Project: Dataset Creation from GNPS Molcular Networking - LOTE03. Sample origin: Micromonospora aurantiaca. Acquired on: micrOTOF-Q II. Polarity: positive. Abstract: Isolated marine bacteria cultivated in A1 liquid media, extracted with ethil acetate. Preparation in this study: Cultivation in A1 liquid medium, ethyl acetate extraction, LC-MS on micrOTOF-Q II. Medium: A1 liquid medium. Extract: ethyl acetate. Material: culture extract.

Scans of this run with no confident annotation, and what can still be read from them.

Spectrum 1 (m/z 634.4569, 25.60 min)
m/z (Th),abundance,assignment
121.066,7,C8H9O+
133.088,8,
273.222,2,
291.233,17,C19H31O2+
292.235,4,
309.193,3,C14H29O7+
317.249,3,C21H33O2+
335.259,12,C21H35O3+
336.265,3,
353.220,2,
491.289,17,C24H43O10+ (loss of C9H21N)
492.293,5,
529.376,3,C29H53O8+ (loss of C4H11NO2)
573.402,3,C31H57O9+ (loss of C2H7NO)
617.430,81,C33H61O10+ (loss of NH3)
618.432,32,
619.435,8,
634.457,100,precursor
Call: Likely Nonoxynol-9, CCCCCCCCCc1ccc(OCCOCCOCCOCCOCCOCCOCCOCCOCCO)cc1 or a close isomer (C33H60O10, [M+NH4]+). Estimated probability 0.84.
Structure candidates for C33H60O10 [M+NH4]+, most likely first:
  Nonoxynol-9, CCCCCCCCCc1ccc(OCCOCCOCCOCCOCCOCCOCCOCCOCCO)cc1 0.47
  CCC(C)CCC(CC)c1ccc(OCCOCCOCCOCCOCCOCCOCCOCCOCCO)cc1 0.08
  CCC(C)CC(C)(CC)c1ccc(OCCOCCOCCOCCOCCOCCOCCOCCOCCO)cc1 0.07
  CCCCCCC(C)(C)c1ccc(OCCOCCOCCOCCOCCOCCOCCOCCOCCO)cc1 0.03
  something else 0.35

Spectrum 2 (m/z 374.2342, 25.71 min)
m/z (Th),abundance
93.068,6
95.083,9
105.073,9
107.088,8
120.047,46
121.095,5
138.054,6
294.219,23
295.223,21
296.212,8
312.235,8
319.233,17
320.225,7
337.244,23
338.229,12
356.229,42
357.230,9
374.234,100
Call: Best ion formula, uncertain: C22H32NO4+.

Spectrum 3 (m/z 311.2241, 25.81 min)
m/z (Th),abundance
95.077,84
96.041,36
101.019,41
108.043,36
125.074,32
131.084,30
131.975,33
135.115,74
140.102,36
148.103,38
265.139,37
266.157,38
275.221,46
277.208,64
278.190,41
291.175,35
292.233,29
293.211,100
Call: Precursor loses H2O to 293.211. Formula: undetermined. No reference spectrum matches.

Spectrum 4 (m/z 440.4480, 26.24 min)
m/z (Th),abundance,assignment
105.075,1,
120.044,1,
255.232,2,C16H31O2+ (loss of C12H27N)
273.205,1,
283.263,17,C18H35O2+ (loss of C10H23N)
284.272,4,
286.097,1,
367.312,1,
370.363,2,
380.395,1,
397.347,2,
405.338,2,
421.322,1,
422.180,1,
422.288,2,
423.336,3,
438.289,4,
440.448,100,precursor
Call: Best ion formula, uncertain: C28H58NO2+. Estimated probability 0.57.
Structure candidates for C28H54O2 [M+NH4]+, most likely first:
  8-methylnonyl (Z)-octadec-9-enoate, CCCCCCCCC=CCCCCCCCC(=O)OCCCCCCCC(C)C 0.10
  1-O-decyl-(9Z)-octadecenoate, CCCCCCCCC=CCCCCCCCC(=O)OCCCCCCCCCC 0.05
  something else 0.85

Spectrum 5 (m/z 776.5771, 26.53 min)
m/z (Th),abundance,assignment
133.082,2,
134.094,2,
301.283,4,
309.185,2,C21H25O2+
327.210,1,C25H27+
345.320,2,C24H41O+
353.221,2,
397.232,1,
423.323,3,C29H43O2+
449.337,2,
591.361,4,C26H55O14+ (loss of C12H27N)
604.524,2,
605.549,2,
759.550,21,C38H79O14+ (loss of NH3)
760.568,14,
761.559,4,
763.508,4,
776.575,100,precursor
Call: Best ion formula, uncertain: C38H82NO14+. This spectrum alone may not be enough to confirm it. Estimated probability 0.64.
Structure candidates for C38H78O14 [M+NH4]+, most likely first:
  CCCCCCCCCCCCOCCOCCOCCOCCOCCOCCOCCOCCOCCOCCOCCOCCOCCO 0.20
  something else 0.80

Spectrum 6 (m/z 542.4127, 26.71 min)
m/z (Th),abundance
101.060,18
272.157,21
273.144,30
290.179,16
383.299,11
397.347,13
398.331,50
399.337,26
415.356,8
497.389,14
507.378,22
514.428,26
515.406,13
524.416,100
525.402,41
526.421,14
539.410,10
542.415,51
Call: Precursor loses H2O + NH3 to 507.378, CH3NO to 497.389. Formula: undetermined. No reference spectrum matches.

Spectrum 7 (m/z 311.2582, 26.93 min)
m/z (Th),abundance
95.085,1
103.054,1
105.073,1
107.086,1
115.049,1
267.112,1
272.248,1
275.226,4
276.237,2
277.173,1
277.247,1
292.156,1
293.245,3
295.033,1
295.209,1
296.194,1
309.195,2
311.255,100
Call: Precursor loses H2O to 293.245. Formula: undetermined. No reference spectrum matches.

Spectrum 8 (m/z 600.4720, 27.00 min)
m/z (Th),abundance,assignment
133.089,5,
265.161,3,
283.175,3,
301.272,27,C18H37O3+
302.277,4,
309.191,6,C14H29O7+
353.217,4,
371.225,5,C16H35O9+
397.250,3,
415.256,28,C18H39O10+ (loss of C12H27N)
416.254,6,C17H38NO10+ (loss of C13H28)
451.364,3,
539.417,6,C28H59O9+ (loss of C2H7NO)
583.446,100,C30H63O10+ (loss of NH3)
584.448,36,
585.455,7,
587.423,3,
600.472,78,precursor
Call: Likely Polidocanol, CCCCCCCCCCCCOCCOCCOCCOCCOCCOCCOCCOCCOCCO or a close isomer (C30H62O10, [M+NH4]+). Likely class: Organooxygen compounds. Estimated probability 0.73.
Structure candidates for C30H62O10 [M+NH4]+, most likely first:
  Polidocanol, CCCCCCCCCCCCOCCOCCOCCOCCOCCOCCOCCOCCOCCO 0.73
  something else 0.27

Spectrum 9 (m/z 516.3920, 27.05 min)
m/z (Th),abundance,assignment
105.068,15,
121.066,15,C8H9O+
287.237,14,
289.251,12,
291.232,85,
292.233,19,
305.247,26,
315.184,19,C16H27O6+
331.265,15,
335.255,51,
349.281,12,
355.214,48,
356.220,12,
359.209,99,C18H31O7+ (loss of C10H23N)
373.222,31,C19H33O7+ (loss of C9H21N)
499.365,100,C28H51O7+ (loss of NH3)
500.365,31,C27H50NO7+ (loss of CH4)
516.395,19,precursor
Call: Best ion formula, uncertain: C28H54NO7+. Estimated probability 0.82.

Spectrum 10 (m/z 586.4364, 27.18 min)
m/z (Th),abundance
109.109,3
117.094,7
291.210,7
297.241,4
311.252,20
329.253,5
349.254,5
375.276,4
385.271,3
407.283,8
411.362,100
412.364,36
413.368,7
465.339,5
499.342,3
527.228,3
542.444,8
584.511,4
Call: Formula: undetermined. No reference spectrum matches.

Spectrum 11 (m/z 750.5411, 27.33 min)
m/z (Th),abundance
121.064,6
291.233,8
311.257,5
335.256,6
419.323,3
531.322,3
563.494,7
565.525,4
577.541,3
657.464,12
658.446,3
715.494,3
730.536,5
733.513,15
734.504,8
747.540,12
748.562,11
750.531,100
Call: Precursor loses NH3 to 733.513, HF to 730.536. Formula: undetermined. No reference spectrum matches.

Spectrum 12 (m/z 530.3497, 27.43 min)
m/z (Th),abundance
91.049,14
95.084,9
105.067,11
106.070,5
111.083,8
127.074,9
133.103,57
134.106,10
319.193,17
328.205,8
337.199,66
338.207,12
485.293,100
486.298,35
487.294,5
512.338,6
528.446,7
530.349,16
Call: Precursor loses C2H7N to 485.293. Formula: undetermined. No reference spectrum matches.

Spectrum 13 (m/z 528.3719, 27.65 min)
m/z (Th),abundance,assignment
95.084,2,
107.091,2,
109.101,2,
119.082,2,
121.100,2,
133.097,2,
283.179,1,
321.255,2,
327.200,19,C21H27O3+
328.206,3,
339.269,9,C24H35O+ (loss of C8H15NO4)
357.282,100,C24H37O2+ (loss of C8H13NO3)
358.286,29,
359.295,4,
509.402,8,
510.406,4,
511.425,2,
526.465,3,
Call: Best ion formula, uncertain: C32H50NO5+. Estimated probability 0.61.

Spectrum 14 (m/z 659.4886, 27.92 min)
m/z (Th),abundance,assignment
117.087,6,
291.223,8,
309.180,6,C16H25N2O4+
317.234,5,C17H33O5+
335.260,5,C21H35O3+
371.234,5,
380.330,16,
382.330,5,C23H44NO3+
415.254,5,
443.264,8,C23H39O8+
459.282,100,
460.287,30,
461.295,6,
569.408,14,C32H57O8+ (loss of C3H10N2O)
641.480,24,C35H65N2O8+ (loss of H2O)
642.493,6,
645.464,23,C34H65N2O9+ (loss of CH2)
657.466,5,
Call: Best ion formula, uncertain: C35H67N2O9+. This ion alone may not settle the call. Estimated probability 0.77.

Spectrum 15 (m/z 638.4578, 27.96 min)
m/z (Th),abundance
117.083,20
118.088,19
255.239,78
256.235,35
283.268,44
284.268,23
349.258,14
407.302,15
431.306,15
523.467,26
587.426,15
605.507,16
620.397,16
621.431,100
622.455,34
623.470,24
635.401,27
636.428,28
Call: Precursor loses NH3 to 621.431. Small ions: 118.088 C5H12NO2+. Formula: undetermined. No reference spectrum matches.

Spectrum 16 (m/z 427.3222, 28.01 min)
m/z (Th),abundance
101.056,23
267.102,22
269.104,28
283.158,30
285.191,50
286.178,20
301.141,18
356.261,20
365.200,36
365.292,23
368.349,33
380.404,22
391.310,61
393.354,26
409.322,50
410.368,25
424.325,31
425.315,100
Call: Best ion formula, uncertain: C28H43O3+. This ion alone may not settle the call. Much of the strong signal is not assigned to this ion.

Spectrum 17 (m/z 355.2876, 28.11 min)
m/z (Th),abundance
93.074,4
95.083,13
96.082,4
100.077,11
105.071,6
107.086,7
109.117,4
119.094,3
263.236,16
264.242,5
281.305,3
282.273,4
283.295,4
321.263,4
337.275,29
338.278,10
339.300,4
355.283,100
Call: Best ion formula, uncertain: C21H39O4+.

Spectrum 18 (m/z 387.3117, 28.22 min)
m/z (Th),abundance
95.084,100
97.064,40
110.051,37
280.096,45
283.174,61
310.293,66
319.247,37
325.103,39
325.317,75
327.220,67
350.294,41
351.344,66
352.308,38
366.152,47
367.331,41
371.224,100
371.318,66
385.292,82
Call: Precursor loses C5H8 to 319.247. Formula: undetermined. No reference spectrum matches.

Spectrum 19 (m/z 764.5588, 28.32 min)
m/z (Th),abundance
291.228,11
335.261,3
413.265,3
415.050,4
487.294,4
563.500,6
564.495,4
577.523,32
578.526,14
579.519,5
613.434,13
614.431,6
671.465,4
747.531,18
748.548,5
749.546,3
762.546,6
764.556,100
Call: Precursor loses NH3 to 747.531. Formula: undetermined. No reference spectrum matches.

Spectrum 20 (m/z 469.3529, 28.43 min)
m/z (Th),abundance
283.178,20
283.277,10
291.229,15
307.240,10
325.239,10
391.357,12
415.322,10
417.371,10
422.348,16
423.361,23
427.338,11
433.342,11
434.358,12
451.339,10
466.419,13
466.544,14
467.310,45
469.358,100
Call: Precursor loses H2O to 451.339, C2H2O to 427.338, 3 H2O to 415.322. Formula: undetermined. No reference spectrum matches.

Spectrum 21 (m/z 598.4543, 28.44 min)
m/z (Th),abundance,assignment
255.231,100,C16H31O2+
256.232,23,
299.256,7,C18H35O3+
339.394,3,
371.235,4,
387.308,12,
388.301,4,
415.253,3,
416.262,3,
537.384,3,
545.415,7,
580.385,3,
581.428,45,C30H61O10+ (loss of NH3)
582.438,17,
583.437,6,
595.390,4,
596.386,8,
598.458,29,precursor
Call: Best ion formula, uncertain: C30H64NO10+. Estimated probability 0.57.

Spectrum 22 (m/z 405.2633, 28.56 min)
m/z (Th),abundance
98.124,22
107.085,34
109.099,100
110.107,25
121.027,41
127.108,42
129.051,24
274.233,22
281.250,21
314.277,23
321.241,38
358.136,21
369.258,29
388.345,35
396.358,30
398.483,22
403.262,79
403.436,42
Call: Formula: undetermined. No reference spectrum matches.

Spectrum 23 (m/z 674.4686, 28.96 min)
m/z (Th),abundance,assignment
107.052,17,
267.124,32,C14H19O5+
291.237,11,
323.186,53,C18H27O5+
324.190,12,
399.242,9,
415.175,10,
433.188,27,C23H29O8+
471.242,15,
489.253,71,C27H37O8+ (loss of C12H27N)
490.256,25,
525.383,20,C30H53O7+ (loss of C9H11NO)
527.307,36,
528.312,13,
545.315,100,C31H45O8+ (loss of C8H19N)
546.319,36,
601.387,9,
659.474,14,
Call: Likely CC(C)(C)c1cc(CCC(=O)OCC(CO)(CO)COC(=O)CCc2cc(C(C)(C)C)c(O)c(C(C)(C)C)c2)cc(C(C)(C)C)c1O (C39H60O8, [M+NH4]+). Likely class: Benzene and substituted derivatives. Estimated probability 0.71.
Structure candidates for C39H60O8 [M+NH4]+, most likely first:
  CC(C)(C)c1cc(CCC(=O)OCC(CO)(CO)COC(=O)CCc2cc(C(C)(C)C)c(O)c(C(C)(C)C)c2)cc(C(C)(C)C)c1O 0.71
  something else 0.29

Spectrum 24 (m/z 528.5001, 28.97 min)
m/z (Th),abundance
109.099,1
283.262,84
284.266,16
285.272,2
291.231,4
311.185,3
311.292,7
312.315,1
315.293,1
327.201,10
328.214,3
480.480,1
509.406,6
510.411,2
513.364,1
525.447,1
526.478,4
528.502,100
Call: Formula candidates: C32H66NO4+, score 0.48. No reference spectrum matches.

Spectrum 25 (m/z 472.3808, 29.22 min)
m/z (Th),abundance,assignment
91.050,39,
93.067,35,
105.071,100,C8H9+
107.088,42,
109.102,21,C8H13+
119.087,65,C9H11+
121.098,32,
323.250,16,
329.246,24,C22H33O2+ (loss of C8H17NO)
379.309,43,
419.328,30,C30H43O+ (loss of 2 H2O + NH3)
420.336,29,
429.316,24,
437.345,19,C30H45O2+ (loss of H2O + NH3)
454.365,16,C30H48NO2+ (loss of H2O)
455.351,29,C30H47O3+ (loss of NH3)
456.352,22,C29H46NO3+ (loss of CH4)
470.362,61,
Call: Best ion formula, uncertain: C30H50NO3+. Estimated probability 0.83.
